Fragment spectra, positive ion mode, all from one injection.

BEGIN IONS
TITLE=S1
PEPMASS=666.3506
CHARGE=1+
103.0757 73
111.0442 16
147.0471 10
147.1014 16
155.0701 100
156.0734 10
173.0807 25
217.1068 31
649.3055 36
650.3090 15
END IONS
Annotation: Tentative composition C27H56NO17+. RT = 362 s.
Peaks: 217.1068: C10H17O5+; 173.0807: C8H13O4+; 147.1014: C7H15O3+; 111.0442: C6H7O2+; 103.0757: C5H11O2+

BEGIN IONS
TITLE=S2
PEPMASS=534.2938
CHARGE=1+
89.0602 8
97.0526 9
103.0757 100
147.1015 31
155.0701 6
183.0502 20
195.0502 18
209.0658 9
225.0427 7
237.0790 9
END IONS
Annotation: Tentative composition C22H48NO11S+. A better scan would help confirm this. RT = 363 s.
Peaks: 237.0790: C9H17O5S+; 225.0427: C7H13O6S+; 209.0658: C7H13O7+; 195.0502: C6H11O7+; 183.0502: C5H11O7+; 147.1015: C7H15O3+; 103.0757: C5H11O2+; 89.0602: C4H9O2+

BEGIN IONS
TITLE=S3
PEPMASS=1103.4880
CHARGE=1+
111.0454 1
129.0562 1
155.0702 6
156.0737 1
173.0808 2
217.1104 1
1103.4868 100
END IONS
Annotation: Tentative composition C52H79O25+. A better scan would help confirm this. RT = 365 s.
Peaks: 1103.4868: C52H79O25+ (precursor); 173.0808: C8H13O4+; 111.0454: C6H7O2+
Structure candidates for C52H78O25 [M+H]+, most likely first: COCC1OC(OC2C(COCc3ccccc3)OC(C)C(OC)C2OC)C(OC)C(OC)C1OC1OC(CO)C(OC2OC(CO)C(OC3OC4COC(c5ccccc5)OC4C(O)C3O)C(O)C2O)C(OC)C1OC (11%); something else (89%)

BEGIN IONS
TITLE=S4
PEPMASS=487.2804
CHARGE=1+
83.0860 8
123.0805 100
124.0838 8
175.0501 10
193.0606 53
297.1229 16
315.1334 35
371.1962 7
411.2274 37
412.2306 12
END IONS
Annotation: Tentative composition C25H44O7P+. This ion alone may not settle the call. RT = 367 s.
Peaks: 411.2274: C22H36O5P+ (C3H8O2 lost); 123.0805: C8H11O+; 83.0860: C6H11+

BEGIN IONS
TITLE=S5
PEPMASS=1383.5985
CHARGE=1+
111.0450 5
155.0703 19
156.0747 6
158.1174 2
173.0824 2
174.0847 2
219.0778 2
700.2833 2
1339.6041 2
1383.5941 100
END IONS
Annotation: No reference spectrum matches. Formula: undetermined. Small ions: 111.0450 C6H7O2+. RT = 368 s

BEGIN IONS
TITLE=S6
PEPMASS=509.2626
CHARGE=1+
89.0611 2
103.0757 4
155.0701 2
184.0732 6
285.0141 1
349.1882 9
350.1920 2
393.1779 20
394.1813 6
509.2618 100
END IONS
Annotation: Likely formula C27H38N2O6 ([M+Na]+, ion C27H38N2NaO6+). This ion alone may not settle the call. RT = 369 s.
Peaks: 509.2618: C27H38N2NaO6+ (precursor); 393.1779: C21H26N2NaO4+; 349.1882: C20H26N2NaO2+; 285.0141: C11H6N2NaO6+; 184.0732: C10H11NNaO+; 103.0757: C5H11O2+

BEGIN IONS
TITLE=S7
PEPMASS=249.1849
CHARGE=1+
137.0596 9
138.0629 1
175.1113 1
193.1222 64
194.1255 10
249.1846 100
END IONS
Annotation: Likely 3',5'-Bis(tert-butyl)-4'-hydroxyacetophenone, CC(=O)c1cc(C(C)(C)C)c(O)c(C(C)(C)C)c1 (C16H24O2, [M+H]+). RT = 371 s.
Peaks: 249.1846: C16H25O2+ (precursor); 193.1222: C12H17O2+ (piece *c1cc(C(C)=O)cc(C(C)(C)C)c1O); 137.0596: C8H9O2+
Structure candidates for C16H24O2 [M+H]+, most likely first: 3',5'-Bis(tert-butyl)-4'-hydroxyacetophenone, CC(=O)c1cc(C(C)(C)C)c(O)c(C(C)(C)C)c1 (86%); 1-(3,5-dibutyl-4-hydroxyphenyl)ethanone, CCCCc1cc(C(C)=O)cc(CCCC)c1O (4%); something else (10%)

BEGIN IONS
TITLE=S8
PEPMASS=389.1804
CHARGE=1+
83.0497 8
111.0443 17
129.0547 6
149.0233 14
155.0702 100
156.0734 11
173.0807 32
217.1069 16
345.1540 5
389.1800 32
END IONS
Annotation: [M+H]+ of C18H28O9; best candidate, uncertain: 1,4,7,14,17-pentaoxacyclotricosane-8,13,18,23-tetrone, O=C1CCCCC(=O)OCCOC(=O)CCCCC(=O)OCCOCCO1. RT = 373 s.
Peaks: 389.1800: C18H29O9+ (precursor); 345.1540: C16H25O8+ (C2H4O lost); 217.1069: C10H17O5+; 173.0807: C8H13O4+; 149.0233: C8H5O3+; 129.0547: C6H9O3+; 111.0443: C6H7O2+; 83.0497: C5H7O+
Structure candidates for C18H28O9 [M+H]+, most likely first: 1,4,7,14,17-pentaoxacyclotricosane-8,13,18,23-tetrone, O=C1CCCCC(=O)OCCOC(=O)CCCCC(=O)OCCOCCO1 (65%); something else (35%)

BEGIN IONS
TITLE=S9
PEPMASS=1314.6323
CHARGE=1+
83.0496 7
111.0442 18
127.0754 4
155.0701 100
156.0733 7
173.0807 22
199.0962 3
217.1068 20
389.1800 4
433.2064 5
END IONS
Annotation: Likely formula C30H48O15 ([2M+NH4]+, ion C60H100NO30+). Likely class: Carboxylic acids and derivatives. This ion alone may not settle the call. RT = 373 s.
Peaks: 433.2064: C20H33O10+; 217.1068: C10H17O5+; 173.0807: C8H13O4+; 127.0754: C7H11O2+; 111.0442: C6H7O2+; 83.0496: C5H7O+

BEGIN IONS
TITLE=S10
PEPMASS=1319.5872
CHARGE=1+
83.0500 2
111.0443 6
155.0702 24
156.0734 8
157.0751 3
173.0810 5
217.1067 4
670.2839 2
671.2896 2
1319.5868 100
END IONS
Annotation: Likely formula C30H48O15 ([2M+Na]+, ion C60H96NaO30+). Likely class: Carboxylic acids and derivatives. This ion alone may not settle the call. RT = 373 s.
Peaks: 1319.5868: C60H96NaO30+ (precursor); 173.0810: C8H13O4+; 111.0443: C6H7O2+; 83.0500: C5H7O+

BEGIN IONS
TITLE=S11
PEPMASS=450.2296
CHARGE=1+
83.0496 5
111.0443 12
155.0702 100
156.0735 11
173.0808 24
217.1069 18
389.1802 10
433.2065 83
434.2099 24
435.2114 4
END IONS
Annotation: Likely 1,4,7,14,17,20-hexaoxacyclohexacosane-8,13,21,26-tetrone, O=C1CCCCC(=O)OCCOCCOC(=O)CCCCC(=O)OCCOCCO1 (C20H32O10, [M+NH4]+). Likely class: Carboxylic acids and derivatives. RT = 374 s.
Peaks: 433.2065: C20H33O10+ (NH3 lost); 389.1802: C18H29O9+ (C2H7NO lost); 217.1069: C10H17O5+; 173.0808: C8H13O4+; 111.0443: C6H7O2+; 83.0496: C5H7O+
Structure candidates for C20H32O10 [M+NH4]+, most likely first: 1,4,7,14,17,20-hexaoxacyclohexacosane-8,13,21,26-tetrone, O=C1CCCCC(=O)OCCOCCOC(=O)CCCCC(=O)OCCOCCO1 (74%); something else (26%)

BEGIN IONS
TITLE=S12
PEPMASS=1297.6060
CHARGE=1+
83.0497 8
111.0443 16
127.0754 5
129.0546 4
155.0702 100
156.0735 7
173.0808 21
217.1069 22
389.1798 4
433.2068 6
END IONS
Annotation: Tentative composition C60H97O30+. RT = 379 s.
Peaks: 433.2068: C20H33O10+; 389.1798: C18H29O9+; 217.1069: C10H17O5+; 173.0808: C8H13O4+; 129.0546: C6H9O3+; 127.0754: C7H11O2+; 111.0443: C6H7O2+; 83.0497: C5H7O+

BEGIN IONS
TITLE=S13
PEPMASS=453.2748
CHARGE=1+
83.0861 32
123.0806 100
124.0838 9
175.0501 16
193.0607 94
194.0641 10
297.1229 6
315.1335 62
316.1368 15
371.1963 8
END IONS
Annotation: Tentative composition C27H37N2O4+. RT = 382 s.
Peaks: 371.1963: C21H27N2O4+ (C6H10 lost); 315.1335: C17H19N2O4+; 297.1229: C17H17N2O3+; 193.0607: C9H9N2O3+; 175.0501: C9H7N2O2+; 123.0806: C8H11O+; 83.0861: C6H11+

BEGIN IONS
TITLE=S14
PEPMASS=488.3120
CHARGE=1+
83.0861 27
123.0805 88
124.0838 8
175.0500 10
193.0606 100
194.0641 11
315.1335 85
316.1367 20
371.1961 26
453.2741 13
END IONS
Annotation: Likely formula C27H38N2O5 ([M+NH4]+, ion C27H42N3O5+). RT = 383 s.
Peaks: 453.2741: C27H37N2O4+ (H2O + NH3 lost); 371.1961: C21H27N2O4+; 315.1335: C17H19N2O4+; 193.0606: C9H9N2O3+; 175.0500: C9H7N2O2+; 123.0805: C8H11O+; 83.0861: C6H11+

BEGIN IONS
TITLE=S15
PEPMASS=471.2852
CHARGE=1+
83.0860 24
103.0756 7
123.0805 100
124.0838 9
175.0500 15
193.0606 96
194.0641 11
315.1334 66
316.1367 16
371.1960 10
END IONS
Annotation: Tentative composition C27H39N2O5+. RT = 383 s.
Peaks: 371.1960: C21H27N2O4+; 315.1334: C17H19N2O4+; 193.0606: C9H9N2O3+; 175.0500: C9H7N2O2+; 123.0805: C8H11O+; 103.0756: C5H11O2+; 83.0860: C6H11+

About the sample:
Organism: Homo sapiens
Acquired on: Q Exactive
Study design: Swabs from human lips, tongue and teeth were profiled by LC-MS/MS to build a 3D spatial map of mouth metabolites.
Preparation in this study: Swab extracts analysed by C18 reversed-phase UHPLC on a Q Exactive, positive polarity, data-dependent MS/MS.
Method: C18 RP-UHPLC, Q Exactive, positive mode
Material: mouth swab
Dataset: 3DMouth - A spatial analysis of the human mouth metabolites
Tags: Human, Swab, Mouth, Teeth
